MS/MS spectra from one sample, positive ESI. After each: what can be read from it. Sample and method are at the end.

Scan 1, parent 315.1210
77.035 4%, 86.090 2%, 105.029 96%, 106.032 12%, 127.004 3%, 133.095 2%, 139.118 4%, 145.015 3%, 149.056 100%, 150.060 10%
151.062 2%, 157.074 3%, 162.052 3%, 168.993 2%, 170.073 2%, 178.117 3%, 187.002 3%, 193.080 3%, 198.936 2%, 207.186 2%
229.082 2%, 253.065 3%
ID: Ion formula C18H19O5+; adduct and structure open. Much of the strong signal is not assigned to this ion. Retention 2.7 min.

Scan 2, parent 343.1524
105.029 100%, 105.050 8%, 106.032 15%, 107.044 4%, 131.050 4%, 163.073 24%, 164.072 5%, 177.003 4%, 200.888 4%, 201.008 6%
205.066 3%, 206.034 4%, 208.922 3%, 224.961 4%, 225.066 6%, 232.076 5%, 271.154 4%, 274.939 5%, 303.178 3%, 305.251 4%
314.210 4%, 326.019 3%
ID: Ion formula C20H23O5+; adduct and structure open. Much of the strong signal is not assigned to this ion. Retention 1.6 min.

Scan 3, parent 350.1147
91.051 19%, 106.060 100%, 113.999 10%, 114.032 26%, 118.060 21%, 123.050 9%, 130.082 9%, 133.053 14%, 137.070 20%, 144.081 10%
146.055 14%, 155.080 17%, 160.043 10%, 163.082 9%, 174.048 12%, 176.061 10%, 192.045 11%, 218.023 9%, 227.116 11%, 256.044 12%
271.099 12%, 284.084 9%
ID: Likely Ampicillin, CC1(C)SC2C(NC(=O)C(N)c3ccccc3)C(=O)N2C1C(=O)O or a close isomer (C16H19N3O4S, [M+H]+). Estimated probability 0.80. Retention 3.1 min.
Fragment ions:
- 113.999 C4H4NOS+
- 118.060 C3H8N3O2+
- 137.070 C7H9N2O+
- 146.055 C4H8N3O3+
- 155.080 C7H11N2O2+ (C9H9NO2S lost)
- 174.048 C5H8N3O4+ (C11H12S lost)
- 192.045 C10H10NOS+ (C6H10N2O3 lost)
- 218.023 C11H8NO2S+ (C5H12N2O2 lost)
- 227.116 C14H15N2O+ (C2H5NO3S lost)
Chance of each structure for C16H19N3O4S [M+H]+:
- Ampicillin, CC1(C)SC2C(NC(=O)C(N)c3ccccc3)C(=O)N2C1C(=O)O 0.80
- CC1=CSC2C(NC(=O)C(N)C3=CCC=CC3)C(=O)N2C1C(=O)O 0.09
- CC1(C)SC(=O)C(NC(=O)C(N)c2ccccc2)=CNC1C(=O)O 0.04
- other 0.07

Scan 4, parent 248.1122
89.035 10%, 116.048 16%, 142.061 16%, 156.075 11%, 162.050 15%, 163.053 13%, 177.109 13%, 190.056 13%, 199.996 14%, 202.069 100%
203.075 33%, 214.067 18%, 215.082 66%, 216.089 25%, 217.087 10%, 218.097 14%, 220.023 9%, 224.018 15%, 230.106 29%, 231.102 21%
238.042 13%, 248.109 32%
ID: Mass differences fit C2H6O to 202.069. Low-mass fragments fit 156.075 C6H10N3O2+. Retention 2.8 min.

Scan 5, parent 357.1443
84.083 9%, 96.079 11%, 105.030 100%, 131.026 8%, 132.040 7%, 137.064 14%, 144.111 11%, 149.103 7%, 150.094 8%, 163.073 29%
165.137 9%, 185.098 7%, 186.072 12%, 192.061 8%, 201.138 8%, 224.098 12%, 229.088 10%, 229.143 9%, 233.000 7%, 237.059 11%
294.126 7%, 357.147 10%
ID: Low-mass fragments fit 165.137 C10H17N2+, 144.111 C6H14N3O+. Retention 3.5 min.

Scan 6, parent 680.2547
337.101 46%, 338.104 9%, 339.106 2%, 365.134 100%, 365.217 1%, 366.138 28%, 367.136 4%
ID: Formula candidates: C32H42NO15+ (100% of fragment height). Retention 2.6 min.

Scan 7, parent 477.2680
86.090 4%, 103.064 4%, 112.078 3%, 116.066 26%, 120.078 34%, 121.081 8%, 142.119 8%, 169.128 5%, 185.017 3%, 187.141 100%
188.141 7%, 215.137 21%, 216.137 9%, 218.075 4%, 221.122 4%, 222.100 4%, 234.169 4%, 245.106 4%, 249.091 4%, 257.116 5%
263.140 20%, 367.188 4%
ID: Ion formula probably C24H37N4O6+. Estimated probability 0.58. Retention 3.7 min.
Fragment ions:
- 187.141 C9H19N2O2+
- 188.141 C13H18N+
- 215.137 C10H19N2O3+
- 216.137 C14H18NO+
- 218.075 C7H12N3O5+
- 222.100 C14H12N3+
- 234.169 C11H24NO4+

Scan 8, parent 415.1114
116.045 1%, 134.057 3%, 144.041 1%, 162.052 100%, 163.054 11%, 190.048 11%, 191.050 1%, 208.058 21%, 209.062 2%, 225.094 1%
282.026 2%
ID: Ion formula probably C20H19N2O8+. Another ion of the same compound would help confirm this. Retention 2.9 min.

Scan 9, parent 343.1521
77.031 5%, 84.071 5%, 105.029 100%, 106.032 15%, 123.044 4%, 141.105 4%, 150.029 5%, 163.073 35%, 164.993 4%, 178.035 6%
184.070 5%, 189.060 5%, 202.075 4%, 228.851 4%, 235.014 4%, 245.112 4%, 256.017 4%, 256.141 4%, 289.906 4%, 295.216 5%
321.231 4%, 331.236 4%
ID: Ion formula C20H23O5+; adduct and structure open. Much of the strong signal is not assigned to this ion. Retention 1.1 min.

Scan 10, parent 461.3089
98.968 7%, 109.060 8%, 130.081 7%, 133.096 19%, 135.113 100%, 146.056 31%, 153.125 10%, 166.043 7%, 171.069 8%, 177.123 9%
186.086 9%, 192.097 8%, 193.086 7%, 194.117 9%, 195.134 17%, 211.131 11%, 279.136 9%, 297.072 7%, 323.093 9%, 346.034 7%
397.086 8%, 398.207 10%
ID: Low-mass fragments fit 133.096 C5H13N2O2+. Retention 3.4 min.

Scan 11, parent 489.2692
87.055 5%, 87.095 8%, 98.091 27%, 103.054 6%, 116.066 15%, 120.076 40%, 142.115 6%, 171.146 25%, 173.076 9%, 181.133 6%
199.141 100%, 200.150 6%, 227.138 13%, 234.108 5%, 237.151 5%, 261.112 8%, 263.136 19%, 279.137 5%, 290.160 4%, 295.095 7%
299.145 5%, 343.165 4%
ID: Ion formula probably C25H37N4O6+. The call may need more than this one scan. Estimated probability 0.61. Retention 3.5 min.
Fragment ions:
- 87.055 C3H7N2O+
- 103.054 C8H7+
- 120.076 C3H10N3O2+
- 199.141 C10H19N2O2+
- 227.138 C11H19N2O3+
- 263.136 C14H19N2O3+
- 299.145 C15H23O6+ (C10H14N4 lost)

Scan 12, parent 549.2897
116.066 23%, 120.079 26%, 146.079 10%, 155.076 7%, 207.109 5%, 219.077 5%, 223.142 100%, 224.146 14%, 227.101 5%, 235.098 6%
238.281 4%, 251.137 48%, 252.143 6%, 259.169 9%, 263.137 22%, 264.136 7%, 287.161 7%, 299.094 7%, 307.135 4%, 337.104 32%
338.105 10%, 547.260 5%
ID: Ion C27H41N4O8+, likely [M+H]+ of C27H40N4O8; structure open. This scan alone may not settle the call. Estimated probability 0.70. Retention 3.5 min.
Fragment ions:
- 120.079 C8H10N+
- 146.079 C6H12NO3+
- 207.109 C11H15N2O2+
- 219.077 C16H11O+
- 223.142 C12H19N2O2+
- 227.101 C10H15N2O4+
- 251.137 C13H19N2O3+
- 263.137 C14H19N2O3+
- 264.136 C18H18NO+
- 287.161 C18H23O3+
- 299.094 C11H15N4O6+

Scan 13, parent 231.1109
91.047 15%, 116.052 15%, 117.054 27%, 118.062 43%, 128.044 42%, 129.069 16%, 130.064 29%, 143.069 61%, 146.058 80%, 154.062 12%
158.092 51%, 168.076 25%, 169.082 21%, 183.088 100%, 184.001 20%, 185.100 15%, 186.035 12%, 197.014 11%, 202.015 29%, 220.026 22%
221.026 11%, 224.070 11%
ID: Ion C13H15N2O2+, likely [M+H]+ of C13H14N2O2; structure open. Much of the strong signal is not assigned to this ion. Retention 3.2 min.

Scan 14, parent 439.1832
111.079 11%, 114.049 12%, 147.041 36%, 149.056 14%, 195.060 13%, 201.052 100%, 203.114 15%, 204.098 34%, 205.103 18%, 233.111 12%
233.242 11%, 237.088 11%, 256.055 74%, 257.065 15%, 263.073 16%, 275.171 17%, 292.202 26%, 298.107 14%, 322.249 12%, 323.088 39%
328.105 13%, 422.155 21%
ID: Mass differences fit NH3 to 422.155. Formula candidates: C22H28N2NaO6+ (85% of fragment height). Retention 3.6 min.

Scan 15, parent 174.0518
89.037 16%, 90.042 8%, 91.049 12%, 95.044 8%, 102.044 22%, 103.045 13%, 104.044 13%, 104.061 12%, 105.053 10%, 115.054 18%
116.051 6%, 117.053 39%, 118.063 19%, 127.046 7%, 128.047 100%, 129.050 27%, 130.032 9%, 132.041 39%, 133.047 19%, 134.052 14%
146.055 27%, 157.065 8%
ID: Mass differences fit CO to 146.055, C2H2O to 132.041. Low-mass fragments fit 117.053 C5H9O3+, 105.053 C4H9O3+. Retention 3.2 min.

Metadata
Organism: Mus musculus
Instrument: maXis
Strain: C57BL/6NHsd
Material: feces
Study: Letrozole Treated Mice Fecal Metabolome
